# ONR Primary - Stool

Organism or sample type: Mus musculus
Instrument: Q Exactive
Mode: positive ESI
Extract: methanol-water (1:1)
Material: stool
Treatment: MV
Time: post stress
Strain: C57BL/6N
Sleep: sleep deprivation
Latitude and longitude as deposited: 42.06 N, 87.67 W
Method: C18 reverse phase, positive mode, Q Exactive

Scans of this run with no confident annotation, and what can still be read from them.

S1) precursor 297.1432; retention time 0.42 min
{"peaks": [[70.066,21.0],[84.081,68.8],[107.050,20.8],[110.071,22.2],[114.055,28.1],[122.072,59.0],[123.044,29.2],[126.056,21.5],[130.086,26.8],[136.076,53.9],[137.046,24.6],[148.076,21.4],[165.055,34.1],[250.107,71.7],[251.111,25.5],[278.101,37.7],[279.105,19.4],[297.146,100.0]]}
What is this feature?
Likely formula C14H20N2O5 ([M+H]+, ion C14H21N2O5+).
Assigned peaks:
70.066 C4H8N+
84.081 C5H10N+
107.050 C7H7O+ (loss of C7H14N2O4)
114.055 C5H8NO2+ (loss of C9H13NO3)
122.072 C8H10O+•
123.044 C7H7O2+ (loss of C7H14N2O3)
126.056 C6H8NO2+ (loss of C8H13NO3)
130.086 C6H12NO2+ (loss of C8H9NO3)
136.076 C8H10NO+ (loss of C6H11NO4)
148.076 C9H10NO+ (loss of C5H11NO4)
165.055 C9H9O3+ (loss of C5H12N2O2)
250.107 C13H16NO4+ (loss of CH5NO)
297.146 C14H21N2O5+ (precursor)

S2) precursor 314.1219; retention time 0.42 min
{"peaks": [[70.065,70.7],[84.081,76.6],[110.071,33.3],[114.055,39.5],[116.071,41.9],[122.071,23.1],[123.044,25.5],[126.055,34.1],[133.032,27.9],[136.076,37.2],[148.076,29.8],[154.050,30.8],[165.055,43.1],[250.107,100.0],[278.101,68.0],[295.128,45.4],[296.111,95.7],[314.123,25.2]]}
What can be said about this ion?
Ion formula probably C14H20NO7+.
Assigned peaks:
70.065 C4H8N+
84.081 C5H10N+
114.055 C5H8NO2+
116.071 C5H10NO2+ (loss of C9H10O5)
123.044 C7H7O2+ (loss of C7H13NO5)
126.055 C6H8NO2+ (loss of C8H12O5)
136.076 C8H10NO+ (loss of C6H10O6)
148.076 C9H10NO+ (loss of C5H10O6)
154.050 C7H8NO3+ (loss of C7H12O4)
165.055 C9H9O3+ (loss of C5H11NO4)
250.107 C13H16NO4+ (loss of CH2O2 + H2O)
278.101 C14H16NO5+ (loss of 2 H2O)
296.111 C14H18NO6+ (loss of H2O)
314.123 C14H20NO7+ (precursor)

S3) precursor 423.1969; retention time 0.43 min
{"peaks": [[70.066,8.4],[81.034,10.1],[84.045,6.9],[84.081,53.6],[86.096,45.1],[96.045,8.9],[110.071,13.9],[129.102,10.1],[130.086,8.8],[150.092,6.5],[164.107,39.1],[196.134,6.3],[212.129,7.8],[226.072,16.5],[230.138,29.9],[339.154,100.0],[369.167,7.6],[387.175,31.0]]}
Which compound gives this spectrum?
Likely formula C17H30N2O10 ([M+H]+, ion C17H31N2O10+). This scan alone may not settle the call.
Assigned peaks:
70.066 C4H8N+
81.034 C5H5O+
84.045 C4H6NO+
84.081 C5H10N+
86.096 C5H12N+
96.045 C5H6NO+
129.102 C6H13N2O+
130.086 C6H12NO2+
150.092 C9H12NO+
164.107 C10H14NO+
196.134 C11H18NO2+
230.138 C11H20NO4+ (loss of C6H11NO6)
339.154 C16H23N2O6+ (loss of CH8O4)
387.175 C17H27N2O8+ (loss of 2 H2O)
Possible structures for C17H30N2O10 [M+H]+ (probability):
N-Fructosyl isoleucylglutamate, CCC(C)C(NCC1(O)OCC(O)C(O)C1O)C(=O)NC(CCC(=O)O)C(=O)O, p=0.11
CC(C)CC(NCC(=O)C(O)C(O)C(O)CO)C(=O)NC(CCC(=O)O)C(=O)O (in silico), p=0.08
other, p=0.81

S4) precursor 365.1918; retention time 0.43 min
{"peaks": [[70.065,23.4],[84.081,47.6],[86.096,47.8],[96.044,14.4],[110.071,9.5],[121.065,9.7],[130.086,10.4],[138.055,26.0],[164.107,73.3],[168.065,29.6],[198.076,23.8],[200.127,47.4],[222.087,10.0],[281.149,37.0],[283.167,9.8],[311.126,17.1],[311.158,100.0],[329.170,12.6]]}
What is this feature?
Ion formula probably C15H29N2O8+.
Assigned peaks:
70.065 C4H8N+
84.081 C5H10N+
86.096 C5H12N+
96.044 C5H6NO+
121.065 C8H9O+
130.086 C6H12NO2+
138.055 C7H8NO2+
164.107 C10H14NO+
168.065 C8H10NO3+ (loss of C7H19NO5)
198.076 C9H12NO4+ (loss of C6H17NO4)
200.127 C10H18NO3+ (loss of C5H11NO5)
281.149 C14H21N2O4+ (loss of CH8O4)
329.170 C15H25N2O6+ (loss of 2 H2O)

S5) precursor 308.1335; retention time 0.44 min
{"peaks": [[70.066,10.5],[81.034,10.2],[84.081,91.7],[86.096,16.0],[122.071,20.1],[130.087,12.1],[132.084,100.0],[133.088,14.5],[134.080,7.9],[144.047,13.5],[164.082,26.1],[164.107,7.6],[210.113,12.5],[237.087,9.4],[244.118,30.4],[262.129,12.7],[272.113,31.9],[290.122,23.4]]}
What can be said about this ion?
Likely formula C12H21NO8 ([M+H]+, ion C12H22NO8+).
Assigned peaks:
70.066 C4H8N+
81.034 C5H5O+
84.081 C5H10N+
86.096 C5H12N+
130.087 C6H12NO2+ (loss of C6H10O6)
134.080 C5H12NO3+ (loss of C7H10O5)
164.107 C10H14NO+ (loss of C2H8O7)
210.113 C11H16NO3+ (loss of CH6O5)
244.118 C11H18NO5+ (loss of CH2O2 + H2O)
262.129 C11H20NO6+ (loss of CH2O2)
272.113 C12H18NO6+ (loss of 2 H2O)
290.122 C12H20NO7+ (loss of H2O)

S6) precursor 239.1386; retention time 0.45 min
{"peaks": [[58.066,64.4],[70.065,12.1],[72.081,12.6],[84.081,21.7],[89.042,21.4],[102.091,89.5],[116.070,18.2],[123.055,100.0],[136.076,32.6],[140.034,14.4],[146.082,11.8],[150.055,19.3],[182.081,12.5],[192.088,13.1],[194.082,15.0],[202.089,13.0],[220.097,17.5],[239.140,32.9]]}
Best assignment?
Ion formula probably C12H19N2O3+.
Assigned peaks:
58.066 C3H8N+ (loss of C9H11NO3)
70.065 C4H8N+ (loss of C8H11NO3)
72.081 C4H10N+ (loss of C8H9NO3)
84.081 C5H10N+ (loss of C7H9NO3)
102.091 C5H12NO+ (loss of C7H7NO2)
116.070 C5H10NO2+ (loss of C7H9NO)
123.055 C6H7N2O+ (loss of C6H12O2)
136.076 C8H10NO+ (loss of C4H9NO2)
140.034 C6H6NO3+ (loss of C6H13N)
146.082 C6H12NO3+ (loss of C6H7N)
150.055 C8H8NO2+ (loss of C4H11NO)
182.081 C9H12NO3+ (loss of C3H7N)
194.082 C10H12NO3+ (loss of C2H7N)
239.140 C12H19N2O3+ (precursor)

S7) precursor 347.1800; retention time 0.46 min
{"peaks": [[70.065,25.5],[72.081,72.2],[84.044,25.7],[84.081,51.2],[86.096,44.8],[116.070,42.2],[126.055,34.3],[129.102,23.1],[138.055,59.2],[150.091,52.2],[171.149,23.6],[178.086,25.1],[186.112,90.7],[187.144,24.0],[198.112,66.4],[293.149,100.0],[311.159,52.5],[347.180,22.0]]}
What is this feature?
Likely formula C15H26N2O7 ([M+H]+, ion C15H27N2O7+). This scan alone may not settle the call.
Assigned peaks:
70.065 C4H8N+
72.081 C4H10N+
84.044 C4H6NO+
84.081 C5H10N+
86.096 C5H12N+
116.070 C5H10NO2+
126.055 C6H8NO2+
129.102 C6H13N2O+
138.055 C7H8NO2+
150.091 C9H12NO+ (loss of C6H15NO6)
171.149 C9H19N2O+ (loss of C6H8O6)
178.086 C10H12NO2+ (loss of C5H15NO5)
186.112 C9H16NO3+ (loss of C6H11NO4)
187.144 C9H19N2O2+ (loss of C6H8O5)
198.112 C10H16NO3+ (loss of C5H11NO4)
293.149 C15H21N2O4+ (loss of 3 H2O)
311.159 C15H23N2O5+ (loss of 2 H2O)
347.180 C15H27N2O7+ (precursor)

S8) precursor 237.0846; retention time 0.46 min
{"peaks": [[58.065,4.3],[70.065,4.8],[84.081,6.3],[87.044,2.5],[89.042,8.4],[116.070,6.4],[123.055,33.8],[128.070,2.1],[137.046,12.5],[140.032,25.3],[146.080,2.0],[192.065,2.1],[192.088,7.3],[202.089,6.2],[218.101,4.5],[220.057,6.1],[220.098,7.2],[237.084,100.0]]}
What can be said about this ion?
Ion formula probably C9H14N2NaO4+.
Assigned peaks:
58.065 C3H8N+ (loss of C6H6NNaO4)
70.065 C4H8N+ (loss of C5H6NNaO4)
84.081 C5H10N+ (loss of C4H4NNaO4)
87.044 C4H7O2+ (loss of C5H7N2NaO2)
116.070 C5H10NO2+ (loss of C4H4NNaO2)
123.055 C6H7N2O+ (loss of C3H7NaO3)
128.070 C6H10NO2+ (loss of C3H4NNaO2)
140.032 C4H7NNaO3+ (loss of C5H7NO)
220.057 C9H11NNaO4+ (loss of NH3)
237.084 C9H14N2NaO4+ (precursor)

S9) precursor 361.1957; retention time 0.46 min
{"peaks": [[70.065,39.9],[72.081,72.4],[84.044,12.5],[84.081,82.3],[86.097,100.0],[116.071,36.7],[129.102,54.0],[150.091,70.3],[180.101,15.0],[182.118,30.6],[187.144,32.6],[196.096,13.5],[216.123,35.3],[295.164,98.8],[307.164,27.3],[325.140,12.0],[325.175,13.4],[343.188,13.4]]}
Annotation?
Ion formula probably C16H29N2O7+.
Assigned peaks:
70.065 C4H8N+
72.081 C4H10N+
84.044 C4H6NO+
84.081 C5H10N+
86.097 C5H12N+
116.071 C5H10NO2+
129.102 C6H13N2O+
150.091 C9H12NO+
180.101 C10H14NO2+ (loss of C6H15NO5)
182.118 C10H16NO2+ (loss of C6H13NO5)
187.144 C9H19N2O2+ (loss of C7H10O5)
196.096 C10H14NO3+ (loss of C6H15NO4)
216.123 C10H18NO4+ (loss of C6H11NO3)
295.164 C15H23N2O4+ (loss of CH6O3)
307.164 C16H23N2O4+ (loss of 3 H2O)
325.175 C16H25N2O5+ (loss of 2 H2O)

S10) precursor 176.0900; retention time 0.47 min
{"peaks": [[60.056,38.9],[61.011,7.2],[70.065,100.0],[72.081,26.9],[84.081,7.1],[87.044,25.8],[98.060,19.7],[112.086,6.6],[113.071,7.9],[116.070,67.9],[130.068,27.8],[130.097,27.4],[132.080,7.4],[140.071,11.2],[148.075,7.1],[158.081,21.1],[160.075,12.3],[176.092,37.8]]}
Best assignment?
Small ions: 158.081 C7H12NO3+, 130.097 C5H12N3O+, 116.070 C5H10NO2+, 113.071 C5H9N2O+, 112.086 C5H10N3+, 98.060 C5H8NO+, 87.044 C4H7O2+, 84.081 C5H10N+, 72.081 C4H10N+, 70.065 C4H8N+. No formula scored well. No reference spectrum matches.

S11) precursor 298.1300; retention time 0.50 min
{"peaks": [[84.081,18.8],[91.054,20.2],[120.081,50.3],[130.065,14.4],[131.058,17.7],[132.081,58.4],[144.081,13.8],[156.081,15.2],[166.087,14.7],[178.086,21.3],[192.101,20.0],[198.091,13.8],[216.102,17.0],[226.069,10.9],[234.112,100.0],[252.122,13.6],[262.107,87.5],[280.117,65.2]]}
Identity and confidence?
Small ions: 166.087 C9H12NO2+, 156.081 C11H10N+, 144.081 C10H10N+, 132.081 C9H10N+, 130.065 C9H8N+, 120.081 C8H10N+, 91.054 C7H7+, 84.081 C5H10N+. No formula scored well. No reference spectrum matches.

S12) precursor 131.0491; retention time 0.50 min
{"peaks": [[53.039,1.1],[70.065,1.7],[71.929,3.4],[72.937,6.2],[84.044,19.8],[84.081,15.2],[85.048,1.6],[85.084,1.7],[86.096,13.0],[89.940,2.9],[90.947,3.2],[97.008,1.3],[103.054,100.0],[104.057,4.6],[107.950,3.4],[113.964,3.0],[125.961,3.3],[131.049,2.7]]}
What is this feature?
Losses from the precursor: CO to 103.054. Small ions: 103.054 C8H7+, 84.081 C5H10N+. No formula scored well. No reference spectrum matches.

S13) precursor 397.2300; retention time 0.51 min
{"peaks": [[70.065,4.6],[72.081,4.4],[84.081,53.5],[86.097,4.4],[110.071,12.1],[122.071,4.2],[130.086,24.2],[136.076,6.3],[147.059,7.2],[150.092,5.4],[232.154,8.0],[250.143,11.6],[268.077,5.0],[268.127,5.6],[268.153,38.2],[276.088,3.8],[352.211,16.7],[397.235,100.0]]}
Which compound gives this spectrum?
Small ions: 150.092 C9H12NO+, 136.076 C8H10NO+, 130.086 C6H12NO2+, 122.071 C6H8N3+, 86.097 C5H12N+, 84.081 C5H10N+, 72.081 C4H10N+, 70.065 C4H8N+. Tentative formulas, best first: C19H30N6NaO2+ (81% of fragment height). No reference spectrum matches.

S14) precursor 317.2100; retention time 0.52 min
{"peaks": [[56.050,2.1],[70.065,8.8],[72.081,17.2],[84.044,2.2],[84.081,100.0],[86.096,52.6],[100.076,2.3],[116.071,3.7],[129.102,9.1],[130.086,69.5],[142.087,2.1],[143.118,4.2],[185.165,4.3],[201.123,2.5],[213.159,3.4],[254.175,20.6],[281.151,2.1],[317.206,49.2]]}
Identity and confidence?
Small ions: 129.102 C6H13N2O+, 86.096 C5H12N+, 84.081 C5H10N+, 72.081 C4H10N+, 70.065 C4H8N+. No formula scored well. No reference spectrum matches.

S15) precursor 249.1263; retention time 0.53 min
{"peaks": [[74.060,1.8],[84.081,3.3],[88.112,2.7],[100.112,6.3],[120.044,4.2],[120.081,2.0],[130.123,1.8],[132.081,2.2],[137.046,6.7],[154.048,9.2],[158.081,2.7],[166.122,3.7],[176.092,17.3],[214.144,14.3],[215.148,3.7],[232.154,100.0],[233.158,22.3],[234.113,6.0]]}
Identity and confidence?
Composition C10H21N2O3S+; not identified further. This scan alone may not settle the call. Some main peaks are unassigned, so the spectrum may be mixed.

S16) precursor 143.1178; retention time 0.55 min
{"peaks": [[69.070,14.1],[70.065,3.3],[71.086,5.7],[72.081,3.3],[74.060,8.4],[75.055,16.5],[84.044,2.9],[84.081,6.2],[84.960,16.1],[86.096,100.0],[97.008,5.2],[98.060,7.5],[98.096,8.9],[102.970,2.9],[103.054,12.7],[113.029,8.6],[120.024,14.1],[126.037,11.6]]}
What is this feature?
Likely formula C7H14N2O ([M+H]+, ion C7H15N2O+).
Assigned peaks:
69.070 C5H9+ (loss of C2H6N2O)
71.086 C5H11+ (loss of C2H4N2O)
74.060 C3H8NO+ (loss of C4H7N)
75.055 C2H7N2O+ (loss of C5H8)
84.081 C5H10N+ (loss of C2H5NO)
86.096 C5H12N+ (loss of C2H3NO)
98.060 C5H8NO+ (loss of C2H7N)
98.096 C6H12N+ (loss of CH3NO)

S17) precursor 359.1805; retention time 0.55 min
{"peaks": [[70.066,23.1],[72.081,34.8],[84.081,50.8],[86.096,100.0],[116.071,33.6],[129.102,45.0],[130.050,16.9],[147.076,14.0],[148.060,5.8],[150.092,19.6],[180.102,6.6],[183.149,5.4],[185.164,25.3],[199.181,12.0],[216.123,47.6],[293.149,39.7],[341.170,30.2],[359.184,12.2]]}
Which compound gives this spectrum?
Ion formula probably C16H27N2O7+. This scan alone may not settle the call.
Assigned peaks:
70.066 C4H8N+
72.081 C4H10N+
84.081 C5H10N+
86.096 C5H12N+
116.071 C5H10NO2+
129.102 C6H13N2O+
130.050 C5H8NO3+
147.076 C5H11N2O3+
148.060 C5H10NO4+
150.092 C9H12NO+
180.102 C10H14NO2+ (loss of C6H13NO5)
183.149 C10H19N2O+ (loss of C6H8O6)
185.164 C10H21N2O+ (loss of C6H6O6)
199.181 C11H23N2O+ (loss of C5H4O6)
216.123 C10H18NO4+ (loss of C6H9NO3)
293.149 C15H21N2O4+ (loss of CH6O3)
341.170 C16H25N2O6+ (loss of H2O)
359.184 C16H27N2O7+ (precursor)

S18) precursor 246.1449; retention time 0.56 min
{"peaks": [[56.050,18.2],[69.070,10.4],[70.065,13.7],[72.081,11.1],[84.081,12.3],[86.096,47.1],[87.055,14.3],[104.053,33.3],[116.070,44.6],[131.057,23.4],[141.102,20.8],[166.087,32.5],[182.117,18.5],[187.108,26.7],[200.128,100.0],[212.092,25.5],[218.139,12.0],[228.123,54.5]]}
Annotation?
Likely formula C10H19N3O4 ([M+H]+, ion C10H20N3O4+). Likely class: Carboxylic acids and derivatives.
Assigned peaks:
56.050 C3H6N+ (loss of C7H14N2O4)
69.070 C5H9+ (loss of C5H11N3O4)
70.065 C4H8N+ (loss of C6H12N2O4)
72.081 C4H10N+ (loss of C6H10N2O4)
84.081 C5H10N+ (loss of C5H10N2O4)
86.096 C5H12N+ (loss of C5H8N2O4)
87.055 C3H7N2O+ (loss of C7H13NO3)
116.070 C5H10NO2+ (loss of C5H10N2O2)
141.102 C7H13N2O+ (loss of C3H7NO3)
166.087 C9H12NO2+ (loss of CH8N2O2)
187.108 C8H15N2O3+ (loss of C2H5NO)

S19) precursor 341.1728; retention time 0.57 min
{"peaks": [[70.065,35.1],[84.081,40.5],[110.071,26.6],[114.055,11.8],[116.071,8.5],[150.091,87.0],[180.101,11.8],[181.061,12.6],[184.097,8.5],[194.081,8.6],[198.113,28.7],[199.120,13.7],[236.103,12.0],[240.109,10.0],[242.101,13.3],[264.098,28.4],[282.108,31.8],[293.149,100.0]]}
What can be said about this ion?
Small ions: 150.091 C9H12NO+, 116.071 C5H10NO2+, 114.055 C5H8NO2+, 110.071 C5H8N3+, 84.081 C5H10N+, 70.065 C4H8N+. No formula scored well. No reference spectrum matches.

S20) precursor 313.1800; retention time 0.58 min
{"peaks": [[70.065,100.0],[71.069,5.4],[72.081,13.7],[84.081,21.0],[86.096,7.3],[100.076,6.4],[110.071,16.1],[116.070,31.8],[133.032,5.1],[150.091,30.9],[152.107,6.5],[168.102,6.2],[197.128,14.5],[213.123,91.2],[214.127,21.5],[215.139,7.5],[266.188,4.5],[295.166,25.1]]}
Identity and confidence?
Small ions: 152.107 C9H14NO+, 150.091 C9H12NO+, 110.071 C5H8N3+, 100.076 C5H10NO+, 86.096 C5H12N+, 84.081 C5H10N+, 72.081 C4H10N+, 70.065 C4H8N+. No formula scored well. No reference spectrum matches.

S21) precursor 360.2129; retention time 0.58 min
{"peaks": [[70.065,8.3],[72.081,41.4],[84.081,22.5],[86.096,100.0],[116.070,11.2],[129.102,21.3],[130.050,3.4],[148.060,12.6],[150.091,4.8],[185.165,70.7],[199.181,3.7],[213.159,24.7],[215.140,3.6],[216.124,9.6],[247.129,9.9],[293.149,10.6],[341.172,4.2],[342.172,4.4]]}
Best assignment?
Tentatively Leu-Val-Glu, CC(C)CC(N)C(=O)NC(C(=O)NC(CCC(=O)O)C(=O)O)C(C)C or a related isomer (C16H29N3O6, [M+H]+). Likely class: Polypeptides.
Assigned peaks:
70.065 C4H8N+
72.081 C4H10N+
84.081 C5H10N+
86.096 C5H12N+
116.070 C5H10NO2+
129.102 C6H13N2O+
148.060 C5H10NO4+
150.091 C9H12NO+
185.165 C10H21N2O+ (loss of C6H9NO5)
213.159 C11H21N2O2+ (loss of C5H9NO4)
216.124 C10H18NO4+ (loss of C6H12N2O2)
247.129 C10H19N2O5+ (loss of C6H11NO)
293.149 C15H21N2O4+ (loss of CH9NO2)
Possible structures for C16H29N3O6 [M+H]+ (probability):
Val-Ile-Glu, CCC(C)C(NC(=O)C(N)C(C)C)C(=O)NC(CCC(=O)O)C(=O)O, p=0.06
Leu-Val-Glu, CC(C)CC(N)C(=O)NC(C(=O)NC(CCC(=O)O)C(=O)O)C(C)C, p=0.04
Ile-Val-Glu, CCC(C)C(N)C(=O)NC(C(=O)NC(CCC(=O)O)C(=O)O)C(C)C, p=0.04
other, p=0.86

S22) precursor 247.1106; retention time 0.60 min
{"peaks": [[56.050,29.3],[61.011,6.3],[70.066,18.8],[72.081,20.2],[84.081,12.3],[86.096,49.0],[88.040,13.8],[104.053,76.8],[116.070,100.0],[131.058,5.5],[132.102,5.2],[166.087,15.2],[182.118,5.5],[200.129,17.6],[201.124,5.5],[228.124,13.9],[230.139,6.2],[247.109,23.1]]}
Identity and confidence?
Likely Methionylproline, CSCCC(N)C(=O)N1CCCC1C(=O)O or a close isomer (C10H18N2O3S, [M+H]+). Likely class: Carboxylic acids and derivatives.
Assigned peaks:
56.050 C3H6N+ (loss of C7H13NO3S)
61.011 C2H5S+ (loss of C8H14N2O3)
70.066 C4H8N+ (loss of C6H11NO3S)
72.081 C4H10N+ (loss of C6H9NO3S)
84.081 C5H10N+ (loss of C5H9NO3S)
86.096 C5H12N+ (loss of C5H7NO3S)
88.040 C3H6NO2+ (loss of C7H13NOS)
104.053 C4H10NS+ (loss of C6H9NO3)
116.070 C5H10NO2+ (loss of C5H9NOS)
132.102 C6H14NO2+ (loss of C4H5NOS)
166.087 C9H12NO2+ (loss of CH7NOS)
182.118 C10H16NO2+ (loss of H3NOS)
200.129 C10H18NO3+ (loss of HNS)
247.109 C10H19N2O3S+ (precursor)
Possible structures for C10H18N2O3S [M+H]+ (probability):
Methionylproline, CSCCC(N)C(=O)N1CCCC1C(=O)O, p=0.75
other, p=0.25

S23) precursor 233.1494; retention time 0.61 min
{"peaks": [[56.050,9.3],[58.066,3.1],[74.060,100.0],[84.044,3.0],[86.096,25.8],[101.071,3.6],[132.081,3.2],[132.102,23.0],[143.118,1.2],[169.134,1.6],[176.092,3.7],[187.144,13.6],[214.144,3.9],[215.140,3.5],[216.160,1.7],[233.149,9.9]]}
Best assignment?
Likely formula C10H20N2O4 ([M+H]+, ion C10H21N2O4+).
Assigned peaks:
56.050 C3H6N+ (loss of C7H15NO4)
74.060 C3H8NO+ (loss of C7H13NO3)
86.096 C5H12N+ (loss of C5H9NO4)
132.102 C6H14NO2+ (loss of C4H7NO2)
187.144 C9H19N2O2+ (loss of CH2O2)
233.149 C10H21N2O4+ (precursor)
Possible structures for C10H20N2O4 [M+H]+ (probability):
Threonylleucine, CC(C)CC(NC(=O)C(N)C(C)O)C(=O)O, p=0.30
Thr-Ile, CCC(C)C(NC(=O)C(N)C(C)O)C(=O)O, p=0.10
other, p=0.60

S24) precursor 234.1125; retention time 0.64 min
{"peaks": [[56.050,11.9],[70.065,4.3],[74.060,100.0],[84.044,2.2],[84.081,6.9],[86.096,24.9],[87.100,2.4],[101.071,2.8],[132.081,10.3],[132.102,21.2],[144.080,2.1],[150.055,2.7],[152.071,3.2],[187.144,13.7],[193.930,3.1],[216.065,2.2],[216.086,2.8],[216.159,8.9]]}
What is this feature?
Tentative formulas, best first: C13H16NO3+ (68% of fragment height). If right, neutral C13H15NO3, [M+H]+. Assuming C13H16NO3+: fragments: 132.081 C9H10N+, 86.096 C5H12N+, 84.081 C5H10N+, 74.060 C3H8NO+, 70.065 C4H8N+, 56.050 C3H6N+. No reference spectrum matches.

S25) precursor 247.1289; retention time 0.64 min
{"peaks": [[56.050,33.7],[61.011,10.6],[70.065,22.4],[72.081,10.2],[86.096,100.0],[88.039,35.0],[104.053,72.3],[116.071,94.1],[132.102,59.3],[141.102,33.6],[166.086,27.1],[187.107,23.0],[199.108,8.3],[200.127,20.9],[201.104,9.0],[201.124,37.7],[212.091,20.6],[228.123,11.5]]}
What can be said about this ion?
Tentatively Asp-Ile, CCC(C)C(NC(=O)C(N)CC(=O)O)C(=O)O or a related isomer (C10H18N2O5, [M+H]+).
Assigned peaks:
56.050 C3H6N+ (loss of C7H13NO5)
70.065 C4H8N+ (loss of C6H11NO5)
72.081 C4H10N+ (loss of C6H9NO5)
86.096 C5H12N+ (loss of C5H7NO5)
88.039 C3H6NO2+ (loss of C7H13NO3)
116.071 C5H10NO2+ (loss of C5H9NO3)
132.102 C6H14NO2+ (loss of C4H5NO3)
141.102 C7H13N2O+ (loss of C3H6O4)
166.086 C9H12NO2+ (loss of CH7NO3)
187.107 C8H15N2O3+ (loss of C2H4O2)
199.108 C9H15N2O3+ (loss of CH4O2)
201.124 C9H17N2O3+ (loss of CH2O2)
212.091 C10H14NO4+ (loss of H2O + NH3)
Possible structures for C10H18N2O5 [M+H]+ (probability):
Asp-Ile, CCC(C)C(NC(=O)C(N)CC(=O)O)C(=O)O, p=0.62
aspartylleucine, CC(C)CC(NC(=O)C(N)CC(=O)O)C(=O)O, p=0.11
other, p=0.27
